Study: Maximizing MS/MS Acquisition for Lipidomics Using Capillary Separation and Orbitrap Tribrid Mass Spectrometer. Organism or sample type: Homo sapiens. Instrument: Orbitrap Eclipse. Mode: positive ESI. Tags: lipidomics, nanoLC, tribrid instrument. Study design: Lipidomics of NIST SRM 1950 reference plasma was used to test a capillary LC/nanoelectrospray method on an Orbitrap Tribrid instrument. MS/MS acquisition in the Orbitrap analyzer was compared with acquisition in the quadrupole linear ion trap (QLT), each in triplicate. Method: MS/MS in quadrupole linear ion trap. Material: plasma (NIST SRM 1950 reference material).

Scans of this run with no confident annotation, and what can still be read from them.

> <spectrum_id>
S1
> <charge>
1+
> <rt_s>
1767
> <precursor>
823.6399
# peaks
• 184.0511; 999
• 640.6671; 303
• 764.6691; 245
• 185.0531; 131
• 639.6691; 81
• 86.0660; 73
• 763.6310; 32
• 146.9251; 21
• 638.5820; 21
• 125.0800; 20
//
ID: Tentatively the lipid PC O-40:5 (C48H88NO7P, [M+H]+). What was isolated is the M+1 isotope of that ion. (p = 0.61)

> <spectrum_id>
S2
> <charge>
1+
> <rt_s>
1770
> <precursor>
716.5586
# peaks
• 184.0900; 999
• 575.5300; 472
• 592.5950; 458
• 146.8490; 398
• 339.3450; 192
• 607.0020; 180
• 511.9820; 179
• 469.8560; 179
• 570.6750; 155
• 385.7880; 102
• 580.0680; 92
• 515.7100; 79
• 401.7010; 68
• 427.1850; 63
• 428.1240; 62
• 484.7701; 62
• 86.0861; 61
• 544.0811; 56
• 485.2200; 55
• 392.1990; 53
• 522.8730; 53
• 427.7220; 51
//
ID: Ion formula probably C40H79NO7P+.

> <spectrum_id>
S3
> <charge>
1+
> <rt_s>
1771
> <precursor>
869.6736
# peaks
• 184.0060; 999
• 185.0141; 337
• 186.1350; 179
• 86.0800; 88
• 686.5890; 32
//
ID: Ion formula probably C49H94N2O8P+. This ion alone may not settle the call. (p = 0.59)

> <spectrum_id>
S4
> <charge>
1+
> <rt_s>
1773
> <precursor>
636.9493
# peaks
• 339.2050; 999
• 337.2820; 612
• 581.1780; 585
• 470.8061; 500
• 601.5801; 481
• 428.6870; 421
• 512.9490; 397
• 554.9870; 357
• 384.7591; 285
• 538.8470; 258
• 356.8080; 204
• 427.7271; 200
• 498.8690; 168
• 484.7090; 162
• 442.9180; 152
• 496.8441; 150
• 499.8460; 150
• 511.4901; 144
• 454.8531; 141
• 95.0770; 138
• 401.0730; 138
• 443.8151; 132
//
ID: Reads as inorganic or metal-containing ion. (p = 0.65)

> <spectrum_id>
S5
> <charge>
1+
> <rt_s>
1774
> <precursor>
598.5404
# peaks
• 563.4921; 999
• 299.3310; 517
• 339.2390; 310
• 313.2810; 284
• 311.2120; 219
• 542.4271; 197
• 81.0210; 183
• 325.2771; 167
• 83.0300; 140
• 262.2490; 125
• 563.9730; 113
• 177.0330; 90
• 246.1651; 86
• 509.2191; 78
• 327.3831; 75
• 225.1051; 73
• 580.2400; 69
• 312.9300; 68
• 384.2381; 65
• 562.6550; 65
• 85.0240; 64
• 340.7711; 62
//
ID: Ion formula probably C36H72NO5+.

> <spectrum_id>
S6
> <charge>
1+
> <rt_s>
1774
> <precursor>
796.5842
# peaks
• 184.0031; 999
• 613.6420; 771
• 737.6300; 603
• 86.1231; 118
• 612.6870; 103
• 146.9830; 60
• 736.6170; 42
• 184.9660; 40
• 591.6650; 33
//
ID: Ion formula C45H83NO8P+; adduct and structure open. This scan alone may not settle the call.

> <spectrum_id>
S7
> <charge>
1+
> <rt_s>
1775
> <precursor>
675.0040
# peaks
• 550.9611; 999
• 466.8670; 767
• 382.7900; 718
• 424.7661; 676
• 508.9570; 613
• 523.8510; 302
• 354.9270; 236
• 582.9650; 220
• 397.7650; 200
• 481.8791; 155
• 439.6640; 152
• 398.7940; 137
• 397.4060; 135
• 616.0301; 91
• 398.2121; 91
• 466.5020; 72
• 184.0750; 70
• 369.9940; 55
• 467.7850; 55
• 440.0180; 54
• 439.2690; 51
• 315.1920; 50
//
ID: Reads as inorganic or metal-containing ion. (p = 0.65)

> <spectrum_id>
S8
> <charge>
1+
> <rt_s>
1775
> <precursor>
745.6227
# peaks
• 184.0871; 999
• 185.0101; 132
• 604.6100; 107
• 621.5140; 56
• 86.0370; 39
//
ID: Probably PE-Cer 40:1;O2, C42H85N2O6P, as [M+H]+. (p = 0.75).
Annotated peaks: 185.0101 C6H6N2O3P+; 184.0871 C13H12O+•

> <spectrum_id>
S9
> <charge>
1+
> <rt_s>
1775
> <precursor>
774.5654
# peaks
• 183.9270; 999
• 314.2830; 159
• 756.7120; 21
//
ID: Ion formula probably C42H81NO9P+. Some main peaks are unassigned, so the spectrum may be mixed.

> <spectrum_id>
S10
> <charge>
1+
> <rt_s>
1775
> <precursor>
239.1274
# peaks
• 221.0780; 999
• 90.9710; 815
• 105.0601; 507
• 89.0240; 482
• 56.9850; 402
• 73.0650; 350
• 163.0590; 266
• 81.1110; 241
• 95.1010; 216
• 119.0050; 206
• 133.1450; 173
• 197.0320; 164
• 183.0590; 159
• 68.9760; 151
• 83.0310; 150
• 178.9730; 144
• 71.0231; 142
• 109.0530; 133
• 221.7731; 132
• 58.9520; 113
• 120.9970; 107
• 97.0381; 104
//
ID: No annotation.

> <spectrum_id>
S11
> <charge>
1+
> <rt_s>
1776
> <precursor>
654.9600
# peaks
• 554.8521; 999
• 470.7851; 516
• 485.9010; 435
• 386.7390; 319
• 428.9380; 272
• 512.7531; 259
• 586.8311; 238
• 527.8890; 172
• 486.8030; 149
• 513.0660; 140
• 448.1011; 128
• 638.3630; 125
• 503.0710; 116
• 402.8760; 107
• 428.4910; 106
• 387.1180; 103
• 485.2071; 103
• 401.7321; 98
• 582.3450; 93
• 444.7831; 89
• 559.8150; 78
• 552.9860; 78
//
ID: Reads as inorganic or metal-containing ion. (p = 0.65)

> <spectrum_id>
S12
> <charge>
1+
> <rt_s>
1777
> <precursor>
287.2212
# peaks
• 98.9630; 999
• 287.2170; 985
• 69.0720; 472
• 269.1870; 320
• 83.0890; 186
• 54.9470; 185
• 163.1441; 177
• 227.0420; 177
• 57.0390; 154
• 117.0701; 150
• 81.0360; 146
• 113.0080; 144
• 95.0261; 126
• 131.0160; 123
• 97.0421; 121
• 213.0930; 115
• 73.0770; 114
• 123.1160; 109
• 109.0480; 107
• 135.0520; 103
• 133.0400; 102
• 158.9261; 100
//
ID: Unassigned.

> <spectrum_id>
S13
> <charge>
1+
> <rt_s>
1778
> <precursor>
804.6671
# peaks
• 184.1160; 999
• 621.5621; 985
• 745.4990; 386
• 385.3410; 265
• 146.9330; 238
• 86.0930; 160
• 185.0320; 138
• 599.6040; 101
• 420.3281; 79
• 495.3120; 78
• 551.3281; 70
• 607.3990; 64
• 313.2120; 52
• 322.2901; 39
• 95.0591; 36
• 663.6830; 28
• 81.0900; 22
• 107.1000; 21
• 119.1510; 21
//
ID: Ion formula probably C45H92N2O7P+. What was isolated is the M+1 isotope of that ion.

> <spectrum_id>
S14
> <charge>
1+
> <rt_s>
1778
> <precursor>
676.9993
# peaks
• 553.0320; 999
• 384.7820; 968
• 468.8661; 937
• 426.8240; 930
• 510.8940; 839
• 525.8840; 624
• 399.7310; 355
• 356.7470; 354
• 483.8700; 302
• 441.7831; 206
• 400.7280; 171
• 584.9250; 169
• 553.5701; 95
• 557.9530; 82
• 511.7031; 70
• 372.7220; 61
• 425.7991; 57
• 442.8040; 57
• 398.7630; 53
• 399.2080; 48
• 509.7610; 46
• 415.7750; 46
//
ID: Reads as inorganic or metal-containing ion. (p = 0.65)

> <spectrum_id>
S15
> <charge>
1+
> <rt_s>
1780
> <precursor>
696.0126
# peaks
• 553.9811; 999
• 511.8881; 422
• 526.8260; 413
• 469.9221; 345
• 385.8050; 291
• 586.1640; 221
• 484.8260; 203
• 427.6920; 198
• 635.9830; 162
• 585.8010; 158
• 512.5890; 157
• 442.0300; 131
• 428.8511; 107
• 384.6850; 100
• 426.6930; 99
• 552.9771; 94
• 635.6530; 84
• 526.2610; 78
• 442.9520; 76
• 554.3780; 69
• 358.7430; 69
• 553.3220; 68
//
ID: Reads as inorganic or metal-containing ion. (p = 0.65)

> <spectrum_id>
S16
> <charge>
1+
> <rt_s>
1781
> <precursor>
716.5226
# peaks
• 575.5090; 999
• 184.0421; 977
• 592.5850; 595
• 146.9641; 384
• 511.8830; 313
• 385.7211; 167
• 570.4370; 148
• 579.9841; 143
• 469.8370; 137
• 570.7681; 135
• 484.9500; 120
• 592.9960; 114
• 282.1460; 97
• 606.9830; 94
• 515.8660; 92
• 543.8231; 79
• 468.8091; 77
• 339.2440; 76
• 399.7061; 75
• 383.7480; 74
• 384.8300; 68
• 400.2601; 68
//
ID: Ion formula probably C39H75NO8P+.

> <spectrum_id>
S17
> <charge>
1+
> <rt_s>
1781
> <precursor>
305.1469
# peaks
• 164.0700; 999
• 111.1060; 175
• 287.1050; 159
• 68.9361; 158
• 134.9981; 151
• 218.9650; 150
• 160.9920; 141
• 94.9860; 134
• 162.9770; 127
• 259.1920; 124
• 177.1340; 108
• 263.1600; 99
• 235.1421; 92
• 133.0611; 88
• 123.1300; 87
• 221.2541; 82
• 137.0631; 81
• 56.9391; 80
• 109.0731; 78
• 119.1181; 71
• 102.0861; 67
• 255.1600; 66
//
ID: Ion formula probably C14H22N2NaO4+. This ion alone may not settle the call.

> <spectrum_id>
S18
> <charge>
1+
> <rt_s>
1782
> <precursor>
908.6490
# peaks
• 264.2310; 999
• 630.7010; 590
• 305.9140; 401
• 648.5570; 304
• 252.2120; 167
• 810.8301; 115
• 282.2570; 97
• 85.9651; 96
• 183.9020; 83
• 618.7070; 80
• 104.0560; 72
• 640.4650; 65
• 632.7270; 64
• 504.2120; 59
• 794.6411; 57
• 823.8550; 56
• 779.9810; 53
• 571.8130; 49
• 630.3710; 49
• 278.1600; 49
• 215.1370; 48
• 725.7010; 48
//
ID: Ion formula probably C48H94NO12S+. (p = 0.53).
Annotated peaks: 725.7010 C46H93O5+ loss of C2HNO7S; 648.5570 C37H78NO5S+; 278.1600 C12H24NO6+; 264.2310 C17H30NO+

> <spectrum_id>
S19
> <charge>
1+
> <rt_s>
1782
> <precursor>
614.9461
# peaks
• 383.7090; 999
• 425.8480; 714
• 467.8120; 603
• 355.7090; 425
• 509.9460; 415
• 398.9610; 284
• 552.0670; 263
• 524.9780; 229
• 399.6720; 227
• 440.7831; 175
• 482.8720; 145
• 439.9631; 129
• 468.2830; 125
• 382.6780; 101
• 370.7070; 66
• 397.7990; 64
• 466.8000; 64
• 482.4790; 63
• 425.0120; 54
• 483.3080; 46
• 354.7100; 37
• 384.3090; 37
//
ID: Reads as inorganic or metal-containing ion. (p = 0.65)

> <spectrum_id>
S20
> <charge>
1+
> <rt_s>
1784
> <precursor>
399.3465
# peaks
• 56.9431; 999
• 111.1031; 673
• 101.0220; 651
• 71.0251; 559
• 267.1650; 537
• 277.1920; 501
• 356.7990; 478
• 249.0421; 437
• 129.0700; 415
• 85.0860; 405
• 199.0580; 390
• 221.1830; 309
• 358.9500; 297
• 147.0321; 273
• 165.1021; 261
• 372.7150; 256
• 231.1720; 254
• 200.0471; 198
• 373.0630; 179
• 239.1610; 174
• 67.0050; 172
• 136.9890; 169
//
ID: Not annotated.

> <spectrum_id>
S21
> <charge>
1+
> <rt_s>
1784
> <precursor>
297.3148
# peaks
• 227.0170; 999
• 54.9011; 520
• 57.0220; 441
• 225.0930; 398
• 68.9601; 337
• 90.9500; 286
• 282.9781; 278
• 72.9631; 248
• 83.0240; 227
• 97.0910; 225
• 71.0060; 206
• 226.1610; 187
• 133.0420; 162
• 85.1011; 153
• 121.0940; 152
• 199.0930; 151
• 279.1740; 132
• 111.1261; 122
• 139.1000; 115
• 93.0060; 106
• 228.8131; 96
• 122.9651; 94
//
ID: No annotation.

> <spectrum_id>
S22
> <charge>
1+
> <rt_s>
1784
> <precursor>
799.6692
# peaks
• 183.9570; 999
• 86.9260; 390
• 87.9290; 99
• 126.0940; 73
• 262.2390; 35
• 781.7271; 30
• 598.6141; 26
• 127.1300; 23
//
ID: Ion formula C46H92N2O6P+; adduct and structure open. This scan alone may not settle the call.
